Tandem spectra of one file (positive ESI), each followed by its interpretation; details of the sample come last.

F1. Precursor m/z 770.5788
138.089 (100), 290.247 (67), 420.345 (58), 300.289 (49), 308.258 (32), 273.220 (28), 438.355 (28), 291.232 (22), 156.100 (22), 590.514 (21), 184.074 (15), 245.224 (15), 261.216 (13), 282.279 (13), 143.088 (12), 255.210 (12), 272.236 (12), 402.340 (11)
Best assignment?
Losses from the precursor: C6H12O6 to 590.514. Tentative composition C43H80NO10+. Confidence 0.77. tR 8.5 min.

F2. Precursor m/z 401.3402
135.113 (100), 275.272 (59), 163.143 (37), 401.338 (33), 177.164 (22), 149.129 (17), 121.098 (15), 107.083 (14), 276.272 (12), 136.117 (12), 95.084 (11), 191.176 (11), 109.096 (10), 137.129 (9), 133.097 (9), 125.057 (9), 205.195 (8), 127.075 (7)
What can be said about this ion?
By mass alone: 163.143 C7H19N2O2+, 135.113 C5H15N2O2+, 133.097 C5H13N2O2+. No confident formula. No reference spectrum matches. tR 8.6 min.

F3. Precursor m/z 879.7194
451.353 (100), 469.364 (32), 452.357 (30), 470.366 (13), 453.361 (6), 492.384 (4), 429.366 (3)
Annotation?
Fragment formulas: 469.364 C29H50NaO3+, 451.353 C29H48NaO2+. Tentative composition C58H96NaO4+. Likely class: Steroids and steroid derivatives. Confidence 0.88. tR 8.6 min.

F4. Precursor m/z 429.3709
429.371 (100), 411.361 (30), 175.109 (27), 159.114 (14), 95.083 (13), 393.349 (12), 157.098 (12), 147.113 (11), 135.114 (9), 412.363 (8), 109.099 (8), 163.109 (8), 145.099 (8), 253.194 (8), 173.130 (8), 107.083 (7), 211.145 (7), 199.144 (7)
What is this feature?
Losses from the precursor: H2O to 411.361, 2 H2O to 393.349. Composition C29H49O2+; not identified further. A better scan would help confirm this. tR 8.6 min.

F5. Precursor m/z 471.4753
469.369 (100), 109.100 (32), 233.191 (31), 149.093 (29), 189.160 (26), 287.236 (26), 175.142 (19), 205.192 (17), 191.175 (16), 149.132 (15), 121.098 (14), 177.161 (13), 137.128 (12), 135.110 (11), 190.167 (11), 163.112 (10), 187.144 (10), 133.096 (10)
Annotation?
By mass alone: 149.132 C11H17+, 109.100 C8H13+. No confident formula. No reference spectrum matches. tR 8.6 min.

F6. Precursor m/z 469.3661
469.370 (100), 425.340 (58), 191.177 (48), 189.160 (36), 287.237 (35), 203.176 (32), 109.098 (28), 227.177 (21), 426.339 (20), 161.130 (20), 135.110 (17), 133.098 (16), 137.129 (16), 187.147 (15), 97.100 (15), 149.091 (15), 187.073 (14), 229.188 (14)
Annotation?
Assigned ions: 425.340 C29H45O2+, 287.237 C20H31O+, 187.147 C14H19+. Composition C31H49O3+; not identified further. Some main peaks are unassigned, so the spectrum may be mixed. tR 8.7 min.

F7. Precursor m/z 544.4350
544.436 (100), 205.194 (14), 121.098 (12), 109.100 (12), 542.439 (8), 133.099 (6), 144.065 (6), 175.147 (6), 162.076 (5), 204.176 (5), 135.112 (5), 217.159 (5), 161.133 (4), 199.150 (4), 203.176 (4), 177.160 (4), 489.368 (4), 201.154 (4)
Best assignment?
Peaks explained: 175.147 C13H19+, 162.076 C6H12NO4+, 144.065 C6H10NO3+. Tentative composition C34H58NO4+. tR 8.7 min.

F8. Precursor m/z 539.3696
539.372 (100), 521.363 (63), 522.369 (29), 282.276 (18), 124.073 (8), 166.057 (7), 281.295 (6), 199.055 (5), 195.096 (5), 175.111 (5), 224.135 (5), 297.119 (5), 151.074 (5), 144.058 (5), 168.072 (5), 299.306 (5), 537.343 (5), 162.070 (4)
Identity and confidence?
Tentative composition C32H52NaO5+. A better scan would help confirm this. tR 8.7 min.

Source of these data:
Organism: Atta texana
Mass spectrometer: maXis
Extract: dichloromethane-methanol (2:1)
Method: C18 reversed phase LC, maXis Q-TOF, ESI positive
Setting: fungus garden layer C
Material: fungus garden
Project: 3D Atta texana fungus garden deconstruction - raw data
